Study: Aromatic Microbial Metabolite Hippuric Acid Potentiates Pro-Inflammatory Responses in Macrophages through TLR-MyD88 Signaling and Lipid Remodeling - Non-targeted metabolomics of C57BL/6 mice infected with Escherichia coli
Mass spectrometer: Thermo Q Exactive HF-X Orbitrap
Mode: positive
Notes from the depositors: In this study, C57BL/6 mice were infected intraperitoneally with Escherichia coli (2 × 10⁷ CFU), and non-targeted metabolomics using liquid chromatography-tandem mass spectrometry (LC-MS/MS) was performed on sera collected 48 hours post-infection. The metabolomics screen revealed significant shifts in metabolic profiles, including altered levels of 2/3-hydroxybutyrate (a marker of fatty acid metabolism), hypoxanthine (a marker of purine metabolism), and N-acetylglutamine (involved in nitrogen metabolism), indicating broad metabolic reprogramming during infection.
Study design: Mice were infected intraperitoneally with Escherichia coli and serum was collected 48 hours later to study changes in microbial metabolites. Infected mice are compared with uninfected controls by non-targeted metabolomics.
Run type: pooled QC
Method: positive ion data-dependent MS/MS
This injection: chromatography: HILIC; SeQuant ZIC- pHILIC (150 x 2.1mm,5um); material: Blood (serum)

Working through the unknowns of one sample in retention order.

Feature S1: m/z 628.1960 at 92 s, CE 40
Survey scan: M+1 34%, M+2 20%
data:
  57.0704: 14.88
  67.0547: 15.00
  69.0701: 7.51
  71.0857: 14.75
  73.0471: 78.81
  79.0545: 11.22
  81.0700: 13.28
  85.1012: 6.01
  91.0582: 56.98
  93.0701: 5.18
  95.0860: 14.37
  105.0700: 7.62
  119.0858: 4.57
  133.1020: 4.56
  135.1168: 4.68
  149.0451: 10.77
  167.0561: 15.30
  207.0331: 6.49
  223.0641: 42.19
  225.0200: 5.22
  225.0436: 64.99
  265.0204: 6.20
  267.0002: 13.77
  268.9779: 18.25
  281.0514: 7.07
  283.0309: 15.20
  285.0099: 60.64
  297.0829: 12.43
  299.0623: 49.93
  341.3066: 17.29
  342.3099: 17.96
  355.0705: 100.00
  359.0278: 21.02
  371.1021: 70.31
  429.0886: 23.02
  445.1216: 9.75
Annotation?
Likely siloxane background ion. A better scan would help confirm this. Confidence 0.93.

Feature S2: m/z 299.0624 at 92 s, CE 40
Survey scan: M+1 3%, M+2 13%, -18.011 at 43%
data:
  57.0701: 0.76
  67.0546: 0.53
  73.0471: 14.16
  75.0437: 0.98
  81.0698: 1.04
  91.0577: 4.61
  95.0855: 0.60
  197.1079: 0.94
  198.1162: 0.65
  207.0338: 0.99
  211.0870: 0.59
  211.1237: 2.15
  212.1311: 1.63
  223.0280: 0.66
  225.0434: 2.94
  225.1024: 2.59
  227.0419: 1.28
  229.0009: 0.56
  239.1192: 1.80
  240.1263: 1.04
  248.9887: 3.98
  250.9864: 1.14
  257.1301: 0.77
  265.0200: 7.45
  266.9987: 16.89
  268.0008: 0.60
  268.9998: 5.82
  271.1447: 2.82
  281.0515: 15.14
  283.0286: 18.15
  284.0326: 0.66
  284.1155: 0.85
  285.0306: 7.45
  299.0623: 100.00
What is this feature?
Likely metal adduct ion. Confidence 0.52.

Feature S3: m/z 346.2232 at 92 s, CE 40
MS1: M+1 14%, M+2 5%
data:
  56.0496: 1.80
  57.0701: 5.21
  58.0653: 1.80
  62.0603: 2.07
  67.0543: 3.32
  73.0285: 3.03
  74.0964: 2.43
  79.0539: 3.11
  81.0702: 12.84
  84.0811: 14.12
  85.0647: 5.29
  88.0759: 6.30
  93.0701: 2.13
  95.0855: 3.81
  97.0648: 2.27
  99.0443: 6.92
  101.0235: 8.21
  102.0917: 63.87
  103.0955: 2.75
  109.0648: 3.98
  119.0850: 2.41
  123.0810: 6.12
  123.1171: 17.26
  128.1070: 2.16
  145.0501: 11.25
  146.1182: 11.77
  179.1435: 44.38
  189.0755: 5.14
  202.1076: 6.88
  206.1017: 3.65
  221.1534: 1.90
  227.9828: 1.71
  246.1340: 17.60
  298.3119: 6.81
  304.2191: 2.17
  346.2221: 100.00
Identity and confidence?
Ion formula probably C17H32NO6+. The call may need more than this one scan. Confidence 0.79.
Peaks:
  57.0701: C4H9+
  67.0543: C5H7+
  73.0285: C3H5O2+
  79.0539: C6H7+
  81.0702: C6H9+
  85.0647: C5H9O+
  95.0855: C7H11+
  99.0443: C5H7O2+
  101.0235: C4H5O3+
  109.0648: C7H9O+
  123.0810: C8H11O+
  123.1171: C9H15+
  145.0501: C6H9O4+
  179.1435: C12H19O+
  189.0755: C8H13O5+
  202.1076: C9H16NO4+
  246.1340: C11H20NO5+
  346.2221: C17H32NO6+ (precursor)

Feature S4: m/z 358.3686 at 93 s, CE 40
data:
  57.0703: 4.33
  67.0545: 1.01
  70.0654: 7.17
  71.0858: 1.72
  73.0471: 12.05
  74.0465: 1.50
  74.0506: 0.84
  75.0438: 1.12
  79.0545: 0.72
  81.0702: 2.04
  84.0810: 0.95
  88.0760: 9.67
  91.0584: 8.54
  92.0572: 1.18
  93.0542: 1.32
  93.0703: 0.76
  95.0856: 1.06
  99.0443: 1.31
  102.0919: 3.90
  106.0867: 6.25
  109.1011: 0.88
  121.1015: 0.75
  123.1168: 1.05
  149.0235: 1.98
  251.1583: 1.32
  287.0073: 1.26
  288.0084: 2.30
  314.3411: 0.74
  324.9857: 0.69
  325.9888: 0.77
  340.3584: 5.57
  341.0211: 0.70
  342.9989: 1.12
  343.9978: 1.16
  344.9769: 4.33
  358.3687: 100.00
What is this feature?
The ion is C22H48NO2+. Confidence 0.99. The spectrum may be mixed.
Peaks:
  57.0703: C4H9+
  67.0545: C5H7+
  71.0858: C5H11+
  75.0438: C3H7O2+
  79.0545: C6H7+
  81.0702: C6H9+
  93.0703: C7H9+
  95.0856: C7H11+
  109.1011: C8H13+
  121.1015: C9H13+
  123.1168: C9H15+
  340.3584: C22H46NO+
  358.3687: C22H48NO2+ (precursor)

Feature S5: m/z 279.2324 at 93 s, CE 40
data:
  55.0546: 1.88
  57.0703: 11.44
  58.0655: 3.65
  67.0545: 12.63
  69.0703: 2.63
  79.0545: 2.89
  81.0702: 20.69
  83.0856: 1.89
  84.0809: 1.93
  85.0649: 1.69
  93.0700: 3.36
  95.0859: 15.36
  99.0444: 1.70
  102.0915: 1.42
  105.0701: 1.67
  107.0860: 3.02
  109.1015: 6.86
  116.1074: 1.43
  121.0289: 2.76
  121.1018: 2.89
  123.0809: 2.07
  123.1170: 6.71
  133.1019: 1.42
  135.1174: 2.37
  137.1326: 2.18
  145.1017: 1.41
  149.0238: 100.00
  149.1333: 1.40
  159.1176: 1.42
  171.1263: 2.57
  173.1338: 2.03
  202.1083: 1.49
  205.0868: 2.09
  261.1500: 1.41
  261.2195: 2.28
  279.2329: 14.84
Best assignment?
The ion is C18H31O2+. Much of the strong signal is not assigned to this ion. The spectrum may be mixed.

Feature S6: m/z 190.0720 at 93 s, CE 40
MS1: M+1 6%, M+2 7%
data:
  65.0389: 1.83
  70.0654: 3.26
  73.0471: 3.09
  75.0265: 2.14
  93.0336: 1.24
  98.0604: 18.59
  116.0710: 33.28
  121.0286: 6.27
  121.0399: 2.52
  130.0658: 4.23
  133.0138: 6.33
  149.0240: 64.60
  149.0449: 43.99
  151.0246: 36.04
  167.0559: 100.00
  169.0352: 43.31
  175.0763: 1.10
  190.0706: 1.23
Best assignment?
Likely siloxane background ion. A better scan would help confirm this. Confidence 0.93.

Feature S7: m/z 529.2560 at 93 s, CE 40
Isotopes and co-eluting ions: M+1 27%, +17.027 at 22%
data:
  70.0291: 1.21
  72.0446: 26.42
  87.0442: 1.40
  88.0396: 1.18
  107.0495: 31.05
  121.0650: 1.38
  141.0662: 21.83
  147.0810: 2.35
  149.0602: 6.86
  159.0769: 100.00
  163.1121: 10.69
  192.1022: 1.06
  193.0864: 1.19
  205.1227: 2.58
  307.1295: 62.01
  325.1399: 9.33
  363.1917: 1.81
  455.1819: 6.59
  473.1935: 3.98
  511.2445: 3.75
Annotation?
Likely formula C28H36N2O8 ([M+H]+, ion C28H37N2O8+). Confidence 0.88.
Peaks:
  72.0446: C3H6NO+
  107.0495: C7H7O+
  141.0662: C6H9N2O2+
  149.0602: C9H9O2+
  159.0769: C6H11N2O3+
  163.1121: C11H15O+
  307.1295: C15H19N2O5+
  325.1399: C15H21N2O6+
  455.1819: C24H27N2O7+
Ranked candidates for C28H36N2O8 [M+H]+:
  CC(C)(C)c1cc(CCC(=O)OCCNC(=O)C(=O)NCCOC(=O)CCc2ccc(O)cc2)ccc1O (in silico) 19%
  none of these 81%

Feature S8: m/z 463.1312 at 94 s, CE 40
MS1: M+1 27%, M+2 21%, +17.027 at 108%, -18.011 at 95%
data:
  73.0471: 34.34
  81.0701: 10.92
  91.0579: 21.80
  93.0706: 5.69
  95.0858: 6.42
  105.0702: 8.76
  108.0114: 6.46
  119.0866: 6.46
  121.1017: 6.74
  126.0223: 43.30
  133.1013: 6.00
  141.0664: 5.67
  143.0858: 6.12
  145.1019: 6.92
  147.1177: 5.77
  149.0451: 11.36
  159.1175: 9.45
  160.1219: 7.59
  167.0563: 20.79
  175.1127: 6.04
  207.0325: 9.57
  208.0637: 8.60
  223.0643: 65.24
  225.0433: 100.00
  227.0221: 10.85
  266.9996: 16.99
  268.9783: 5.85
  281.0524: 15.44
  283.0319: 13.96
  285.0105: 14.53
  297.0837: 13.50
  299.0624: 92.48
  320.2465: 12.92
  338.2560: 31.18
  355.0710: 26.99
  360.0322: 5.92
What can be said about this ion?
Fragments with one fitting formula: 159.1175 C12H15+, 149.0451 C5H9O5+, 147.1177 C11H15+, 145.1019 C11H13+, 143.0858 C11H11+, 141.0664 C6H9N2O2+, 133.1013 C10H13+, 121.1017 C9H13+, 105.0702 C8H9+, 95.0858 C7H11+, 93.0706 C7H9+, 81.0701 C6H9+. Formula: undetermined. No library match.

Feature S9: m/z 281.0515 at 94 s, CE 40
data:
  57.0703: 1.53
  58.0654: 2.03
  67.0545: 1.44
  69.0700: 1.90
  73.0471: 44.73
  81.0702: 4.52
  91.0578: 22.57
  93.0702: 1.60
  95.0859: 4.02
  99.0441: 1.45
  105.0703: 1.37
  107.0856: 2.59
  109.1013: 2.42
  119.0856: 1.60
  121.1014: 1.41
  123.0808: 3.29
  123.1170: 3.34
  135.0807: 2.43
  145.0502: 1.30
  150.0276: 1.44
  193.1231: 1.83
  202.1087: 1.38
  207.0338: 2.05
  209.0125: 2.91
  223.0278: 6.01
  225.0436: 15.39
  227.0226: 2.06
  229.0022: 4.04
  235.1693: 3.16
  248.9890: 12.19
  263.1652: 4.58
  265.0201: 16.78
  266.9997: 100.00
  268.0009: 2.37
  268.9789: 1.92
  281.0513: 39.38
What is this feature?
Likely siloxane background ion. Confidence 0.95. The spectrum may be mixed.

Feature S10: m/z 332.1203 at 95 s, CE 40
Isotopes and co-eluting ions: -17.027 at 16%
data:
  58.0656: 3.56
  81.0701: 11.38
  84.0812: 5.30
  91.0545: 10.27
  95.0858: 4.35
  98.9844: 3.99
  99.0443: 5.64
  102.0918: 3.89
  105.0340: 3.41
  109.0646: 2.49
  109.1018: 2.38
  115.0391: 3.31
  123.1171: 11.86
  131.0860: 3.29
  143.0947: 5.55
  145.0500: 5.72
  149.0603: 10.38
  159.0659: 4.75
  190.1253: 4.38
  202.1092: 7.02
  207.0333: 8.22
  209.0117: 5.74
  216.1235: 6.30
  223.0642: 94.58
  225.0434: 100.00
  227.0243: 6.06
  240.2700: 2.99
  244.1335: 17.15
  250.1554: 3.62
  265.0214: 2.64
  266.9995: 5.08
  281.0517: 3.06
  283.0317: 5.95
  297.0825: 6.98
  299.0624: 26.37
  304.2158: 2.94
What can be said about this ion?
Likely siloxane background ion. Confidence 0.95.

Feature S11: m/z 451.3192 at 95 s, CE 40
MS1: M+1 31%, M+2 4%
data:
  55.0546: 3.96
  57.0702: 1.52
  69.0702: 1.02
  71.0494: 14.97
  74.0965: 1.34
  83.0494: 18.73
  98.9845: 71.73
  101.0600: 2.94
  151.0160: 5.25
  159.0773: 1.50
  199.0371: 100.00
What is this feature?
Tentative formulas, best first: C23H48O6P+ (score 0.85, explains 94%); C28H44NaO3+ (score 0.09, explains 94%). Top candidate: [M+H]+ of C23H47O6P. Assuming C23H48O6P+: assigned ions: 199.0371 C5H12O6P+, 151.0160 C4H8O4P+, 98.9845 H4O4P+, 83.0494 C5H7O+, 71.0494 C4H7O+. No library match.

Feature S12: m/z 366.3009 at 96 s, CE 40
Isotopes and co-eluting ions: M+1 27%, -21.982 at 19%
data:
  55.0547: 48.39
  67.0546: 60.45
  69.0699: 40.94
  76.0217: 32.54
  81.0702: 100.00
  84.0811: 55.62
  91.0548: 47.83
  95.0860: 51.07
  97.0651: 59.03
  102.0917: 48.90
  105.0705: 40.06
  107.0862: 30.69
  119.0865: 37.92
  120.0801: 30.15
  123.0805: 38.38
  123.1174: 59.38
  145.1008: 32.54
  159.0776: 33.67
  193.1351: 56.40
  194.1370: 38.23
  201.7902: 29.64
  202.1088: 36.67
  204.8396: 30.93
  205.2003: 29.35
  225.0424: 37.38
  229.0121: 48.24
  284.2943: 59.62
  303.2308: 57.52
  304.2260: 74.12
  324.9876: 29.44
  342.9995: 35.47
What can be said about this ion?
Ion formula probably C22H40NO3+. Confidence 0.81.
Peaks:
  55.0547: C4H7+
  67.0546: C5H7+
  69.0699: C5H9+
  81.0702: C6H9+
  84.0811: C5H10N+
  91.0548: C7H7+
  95.0860: C7H11+
  97.0651: C6H9O+
  102.0917: C5H12NO+
  105.0705: C8H9+
  107.0862: C8H11+
  119.0865: C9H11+
  120.0801: C8H10N+
  123.0805: C8H11O+
  123.1174: C9H15+
  145.1008: C11H13+

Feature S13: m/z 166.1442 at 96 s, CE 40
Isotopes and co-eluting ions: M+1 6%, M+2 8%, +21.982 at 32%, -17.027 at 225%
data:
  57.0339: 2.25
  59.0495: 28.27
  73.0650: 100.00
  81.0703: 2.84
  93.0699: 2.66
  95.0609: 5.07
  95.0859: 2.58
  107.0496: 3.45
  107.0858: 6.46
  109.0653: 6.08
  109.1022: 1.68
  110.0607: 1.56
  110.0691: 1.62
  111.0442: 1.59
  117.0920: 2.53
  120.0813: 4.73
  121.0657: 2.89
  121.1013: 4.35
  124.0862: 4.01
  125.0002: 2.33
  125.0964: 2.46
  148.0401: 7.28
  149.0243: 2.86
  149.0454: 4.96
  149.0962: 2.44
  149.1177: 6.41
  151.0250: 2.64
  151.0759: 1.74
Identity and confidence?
Likely formula C7H16O3 ([M+NH4]+, ion C7H20NO3+). Class: Organooxygen compounds. Confidence 0.89.
Peaks:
  59.0495: C3H7O+
  73.0650: C4H9O+
  149.1177: C7H17O3+
Ranked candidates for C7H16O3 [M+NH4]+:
  1-(1-methoxypropan-2-yloxy)propan-2-ol, COCC(C)OCC(C)O 9%
  1-(2-methoxypropoxy)propan-2-ol, COC(C)COCC(C)O 4%
  2-(1-methoxypropan-2-yloxy)propan-1-ol, COCC(C)OC(C)CO 4%
  1-ethoxy-2-(2-methoxyethoxy)ethane, CCOCCOCCOC 3%
  none of these 80%

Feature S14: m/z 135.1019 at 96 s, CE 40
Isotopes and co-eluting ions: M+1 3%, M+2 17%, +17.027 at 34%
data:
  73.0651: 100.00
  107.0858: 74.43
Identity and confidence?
Likely formula C6H14O3 ([M+H]+, ion C6H15O3+). Confidence 0.75.
Peaks:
  73.0651: C4H9O+
Ranked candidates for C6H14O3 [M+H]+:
  2-(2-Ethoxyethoxy)ethanol, CCOCCOCCO 16%
  1-methoxy-2-(methoxymethoxy)propane, COCOC(C)COC 3%
  none of these 81%

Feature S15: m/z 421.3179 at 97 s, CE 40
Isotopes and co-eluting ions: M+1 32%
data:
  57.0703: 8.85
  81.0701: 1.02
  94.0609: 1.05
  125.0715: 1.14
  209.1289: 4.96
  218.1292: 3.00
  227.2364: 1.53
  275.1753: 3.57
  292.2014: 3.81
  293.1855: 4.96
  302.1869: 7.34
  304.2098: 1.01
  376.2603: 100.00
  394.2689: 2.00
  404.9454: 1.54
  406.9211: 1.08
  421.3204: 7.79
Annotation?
Ion formula probably C23H41N4O3+. Confidence 0.67.
Peaks:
  57.0703: C4H9+
  209.1289: C11H17N2O2+
  376.2603: C21H34N3O3+
  421.3204: C23H41N4O3+ (precursor)

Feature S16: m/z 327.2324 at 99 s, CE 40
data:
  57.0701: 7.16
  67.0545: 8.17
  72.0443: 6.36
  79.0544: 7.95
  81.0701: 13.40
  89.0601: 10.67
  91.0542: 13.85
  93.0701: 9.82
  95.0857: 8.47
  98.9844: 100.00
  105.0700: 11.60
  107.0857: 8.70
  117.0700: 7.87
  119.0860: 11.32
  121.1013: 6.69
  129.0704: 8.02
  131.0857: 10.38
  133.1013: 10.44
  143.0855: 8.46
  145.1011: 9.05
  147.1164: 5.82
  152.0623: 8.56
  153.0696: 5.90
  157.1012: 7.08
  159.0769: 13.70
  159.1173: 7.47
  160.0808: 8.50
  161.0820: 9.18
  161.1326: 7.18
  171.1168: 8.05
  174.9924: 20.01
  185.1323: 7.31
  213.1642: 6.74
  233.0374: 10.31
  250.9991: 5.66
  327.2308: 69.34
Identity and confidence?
Fragments with one fitting formula: 171.1168 C13H15+, 161.1326 C12H17+, 159.1173 C12H15+, 157.1012 C12H13+, 145.1011 C11H13+, 143.0855 C11H11+, 133.1013 C10H13+, 131.0857 C10H11+, 129.0704 C10H9+, 121.1013 C9H13+, 119.0860 C9H11+, 117.0700 C9H9+, 107.0857 C8H11+, 105.0700 C8H9+, 95.0857 C7H11+, 93.0701 C7H9+, 91.0542 C7H7+, 89.0601 C4H9O2+, 81.0701 C6H9+, 79.0544 C6H7+, 72.0443 C3H6NO+, 67.0545 C5H7+, 57.0701 C4H9+. Formula: undetermined. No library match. The spectrum may be mixed.
